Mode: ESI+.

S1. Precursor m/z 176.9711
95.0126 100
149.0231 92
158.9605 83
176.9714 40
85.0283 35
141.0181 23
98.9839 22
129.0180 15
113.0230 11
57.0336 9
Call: Composition CH7O6P2+; not identified further. This scan alone may not settle the call. Much of the strong signal is not assigned to this ion. The spectrum may be mixed. RT 502 s. CE 40.

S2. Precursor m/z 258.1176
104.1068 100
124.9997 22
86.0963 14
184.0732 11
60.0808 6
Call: By mass alone: 104.1068 C5H14NO+, 86.0963 C5H12N+, 60.0808 C3H10N+. Formula candidates: C8H20NO8+ (score 0.17, explains 65%). The spectrum may be mixed. RT 502 s. CE 40.

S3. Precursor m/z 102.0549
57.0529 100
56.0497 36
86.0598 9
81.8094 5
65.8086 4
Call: Ion C4H8NO2+, likely [M+H]+ of C4H7NO2; structure open. Much of the strong signal is not assigned to this ion. RT 502 s. CE 40.

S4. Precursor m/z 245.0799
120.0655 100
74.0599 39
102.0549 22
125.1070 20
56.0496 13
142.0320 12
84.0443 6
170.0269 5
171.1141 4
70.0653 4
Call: By mass alone: 125.1070 C7H13N2+, 120.0655 C4H10NO3+, 102.0549 C4H8NO2+, 84.0443 C4H6NO+, 74.0599 C3H8NO+, 56.0496 C3H6N+. RT 502 s. CE 40.

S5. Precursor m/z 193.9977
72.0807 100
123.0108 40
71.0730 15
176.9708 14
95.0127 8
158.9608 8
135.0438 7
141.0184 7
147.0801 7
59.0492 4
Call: Ion CH10NO6P2+, likely [M+NH4]+ of CH6O6P2; structure open. The spectrum may be mixed. RT 503 s. CE 40.

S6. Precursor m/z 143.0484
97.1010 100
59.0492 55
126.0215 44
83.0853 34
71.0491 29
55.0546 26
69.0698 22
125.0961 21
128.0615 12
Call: Tentative composition C2H11N2O3S+. Much of the strong signal is not assigned to this ion. RT 503 s. CE 40.

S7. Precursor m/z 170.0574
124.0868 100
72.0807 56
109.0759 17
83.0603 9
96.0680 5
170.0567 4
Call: Composition C6H13KNO2+; not identified further. Another ion of the same compound would help confirm this. Much of the strong signal is not assigned to this ion. The spectrum may be mixed. RT 503 s. CE 40.

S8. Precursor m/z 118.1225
118.1224 100 precursor
59.0730 43
100.1120 34 C6H14N+ loss of H2O
58.0652 30 C3H8N+ loss of C3H8O
72.0806 15 C4H10N+ loss of C2H6O
74.0963 5 C4H12N+ loss of C2H4O
72.0767 3
Call: Likely N,N-Diethylethanolamine, CCN(CC)CCO (C6H15NO, [M+H]+). Estimated probability 0.85. The spectrum may be mixed. RT 503 s. CE 40.
Possible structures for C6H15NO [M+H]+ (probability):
  0.85 N,N-Diethylethanolamine, CCN(CC)CCO
  0.15 something else

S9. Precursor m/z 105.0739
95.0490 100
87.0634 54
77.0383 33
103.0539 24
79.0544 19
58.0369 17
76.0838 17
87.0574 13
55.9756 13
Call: Tentative composition C4H10NO2+. The selected precursor is its M+1 isotope peak. RT 504 s. CE 40.

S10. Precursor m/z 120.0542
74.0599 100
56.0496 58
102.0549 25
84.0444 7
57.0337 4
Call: By mass alone: 74.0599 C3H8NO+, 56.0496 C3H6N+. The spectrum may be mixed. RT 504 s. CE 40.

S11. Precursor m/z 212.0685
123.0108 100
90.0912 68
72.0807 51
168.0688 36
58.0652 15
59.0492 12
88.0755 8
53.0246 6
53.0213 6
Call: By mass alone: 90.0912 C4H12NO+, 88.0755 C4H10NO+, 72.0807 C4H10N+, 59.0492 C3H7O+, 58.0652 C3H8N+. The spectrum may be mixed. RT 504 s. CE 40.

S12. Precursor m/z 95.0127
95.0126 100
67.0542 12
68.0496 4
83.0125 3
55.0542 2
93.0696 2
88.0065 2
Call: Tentative composition C5H3O2+. Possibly formed in the source. RT 504 s. CE 40.

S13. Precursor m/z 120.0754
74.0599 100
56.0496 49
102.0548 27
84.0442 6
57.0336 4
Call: By mass alone: 74.0599 C3H8NO+. The spectrum may be mixed. RT 504 s. CE 40.

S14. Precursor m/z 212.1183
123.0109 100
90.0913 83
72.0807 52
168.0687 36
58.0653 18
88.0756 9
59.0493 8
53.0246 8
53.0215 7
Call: By mass alone: 72.0807 C4H10N+, 58.0653 C3H8N+. The spectrum may be mixed. RT 505 s. CE 40.

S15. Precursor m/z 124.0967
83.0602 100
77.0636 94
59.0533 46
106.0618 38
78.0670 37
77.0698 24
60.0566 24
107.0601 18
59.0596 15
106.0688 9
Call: Unknown. The spectrum may be mixed. RT 505 s. CE 40.

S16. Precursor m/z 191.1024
84.0443 100 C4H6NO+
62.0601 91 C2H8NO+
174.0760 72 C7H12NO4+ loss of NH3
128.0704 57 C6H10NO2+ loss of CH5NO2
191.1040 30 precursor
150.0266 25
130.0499 21 C5H8NO3+ loss of C2H7NO
173.0920 17 C7H13N2O3+ loss of H2O
117.0739 16
116.0704 11 C5H10NO2+ loss of C2H5NO2
Call: [M+H]+ of C7H14N2O4; best candidate, uncertain: n5-(2-hydroxyethyl)-l-glutamine, NC(CCC(=O)NCCO)C(=O)O. Estimated probability 0.63. RT 505 s. CE 40.
Possible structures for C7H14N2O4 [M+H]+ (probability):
  0.63 n5-(2-hydroxyethyl)-l-glutamine, NC(CCC(=O)NCCO)C(=O)O
  0.12 2-amino-5-(2-aminoethoxy)-5-oxopentanoic acid, NCCOC(=O)CCC(N)C(=O)O
  0.25 something else

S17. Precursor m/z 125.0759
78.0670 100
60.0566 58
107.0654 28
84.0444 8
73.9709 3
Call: Neutral losses: H2O to 107.0654. RT 506 s. CE 40.

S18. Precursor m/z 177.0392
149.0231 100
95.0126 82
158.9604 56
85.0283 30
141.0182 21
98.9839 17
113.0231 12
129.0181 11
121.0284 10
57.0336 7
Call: Composition C6H9O6+; not identified further. RT 506 s. CE 40.

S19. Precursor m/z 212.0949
125.0066 100
90.0912 89 C4H12NO+
72.0807 73 C4H10N+
170.0634 36
58.0652 25 C3H8N+
59.0490 10 C3H7O+
88.0754 10 C4H10NO+
123.0099 8 C3H7O3S+ loss of C4H11NO
126.9797 5
92.0956 4
Call: Ion C7H18NO4S+, likely [M+H]+ of C7H17NO4S; structure open. Estimated probability 0.74. RT 507 s. CE 40.
Possible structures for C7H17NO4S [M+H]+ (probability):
  0.34 C[N+](C)(CCO)CCCS(=O)(=O)[O-]
  0.04 CCN(CCO)CCCS(=O)(=O)O (in silico)
  0.62 something else

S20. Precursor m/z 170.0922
72.0806 100 C4H10N+ loss of C3H2N2O2
124.0868 41 C6H10N3+ loss of CH2O2
170.0923 13 precursor
109.0759 7 C6H9N2+ loss of CH3NO2
83.0602 3
Call: Ion C7H12N3O2+, likely [M+H]+ of C7H11N3O2; structure open. Estimated probability 0.89. The spectrum may be mixed. RT 508 s. CE 40.
Possible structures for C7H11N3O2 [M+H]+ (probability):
  0.22 1-Methyl-L-histidine, Cn1cnc(CC(N)C(=O)O)c1
  0.78 something else

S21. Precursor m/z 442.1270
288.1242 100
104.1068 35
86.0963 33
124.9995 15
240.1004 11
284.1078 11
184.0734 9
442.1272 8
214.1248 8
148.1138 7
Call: By mass alone: 104.1068 C5H14NO+, 86.0963 C5H12N+. RT 508 s. CE 40.

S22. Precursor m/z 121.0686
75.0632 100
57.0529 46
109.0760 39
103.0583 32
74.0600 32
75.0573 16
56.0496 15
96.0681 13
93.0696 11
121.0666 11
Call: Composition C4H10NO3+; not identified further. The selected precursor is its M+1 isotope peak. RT 509 s. CE 40.

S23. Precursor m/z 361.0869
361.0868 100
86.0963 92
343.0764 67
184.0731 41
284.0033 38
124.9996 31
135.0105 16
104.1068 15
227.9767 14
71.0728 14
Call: Neutral losses: H2O to 343.0764. By mass alone: 104.1068 C5H14NO+, 86.0963 C5H12N+. RT 509 s. CE 40.

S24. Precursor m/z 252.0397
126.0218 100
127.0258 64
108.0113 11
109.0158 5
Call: Composition C4H15N2O6S2+; not identified further. The selected precursor is its M+1 isotope peak. Estimated probability 0.97. RT 509 s. CE 40.

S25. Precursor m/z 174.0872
70.0650 100 C4H8N+
114.0548 93 C5H8NO2+ loss of CH4N2O
174.0876 38 precursor
128.0705 30
71.0490 26 C4H7O+
129.1021 17
60.0557 11
85.0282 6 C4H5O2+ loss of C2H7N3O
156.0290 5
130.0971 5 C5H12N3O+ loss of CO2
Call: [M+H]+ of C6H11N3O3; best candidate, uncertain: 2-oxoarginine, N=C(N)NCCCC(=O)C(=O)O. Estimated probability 0.68. RT 511 s. CE 40.
Possible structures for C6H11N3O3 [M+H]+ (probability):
  0.68 2-oxoarginine, N=C(N)NCCCC(=O)C(=O)O
  0.32 something else

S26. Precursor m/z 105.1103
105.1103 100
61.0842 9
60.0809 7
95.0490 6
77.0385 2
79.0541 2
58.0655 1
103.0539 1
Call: Composition C5H14NO+; not identified further. The selected precursor is its M+1 isotope peak. RT 511 s. CE 40.

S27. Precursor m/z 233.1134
104.0705 100 C4H10NO2+
84.0443 83 C4H6NO+
233.1128 60 precursor
170.0809 52 C8H12NO3+ loss of CH5NO2
216.0863 49 C9H14NO5+ loss of NH3
86.0600 27 C4H8NO+
142.0499 25 C6H8NO3+ loss of C3H9NO2
130.0497 23 C5H8NO3+
198.0755 19 C9H12NO4+ loss of H2O + NH3
152.0708 10 C8H10NO2+ loss of CH7NO3
Call: [M+H]+ of C9H16N2O5; best candidate, uncertain: CC(CNC(=O)CCC(N)C(=O)O)C(=O)O. Estimated probability 0.55. RT 511 s. CE 40.
Possible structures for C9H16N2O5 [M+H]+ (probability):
  0.55 CC(CNC(=O)CCC(N)C(=O)O)C(=O)O
  0.14 gamma-Glutamyl-GABA, NC(CCC(=O)NCCCC(=O)O)C(=O)O
  0.31 something else

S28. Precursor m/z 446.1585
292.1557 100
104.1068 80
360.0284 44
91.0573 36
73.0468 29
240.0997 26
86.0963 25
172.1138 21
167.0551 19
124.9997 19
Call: By mass alone: 104.1068 C5H14NO+, 86.0963 C5H12N+. RT 512 s. CE 40.

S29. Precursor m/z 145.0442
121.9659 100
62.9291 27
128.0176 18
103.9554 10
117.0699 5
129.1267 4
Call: Neutral losses: NH3 to 128.0176. RT 512 s. CE 40.

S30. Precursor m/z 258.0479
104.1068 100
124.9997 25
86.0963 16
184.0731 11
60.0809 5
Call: Formula candidates: C11H17BrNO+ (score 0.13, explains 61%). The spectrum may be mixed. RT 512 s. CE 40.

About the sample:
Acquired on: Thermo Q Exactive HF-X Orbitrap
Run type: pooled QC
Method: data-dependent MS/MS, positive mode
Sample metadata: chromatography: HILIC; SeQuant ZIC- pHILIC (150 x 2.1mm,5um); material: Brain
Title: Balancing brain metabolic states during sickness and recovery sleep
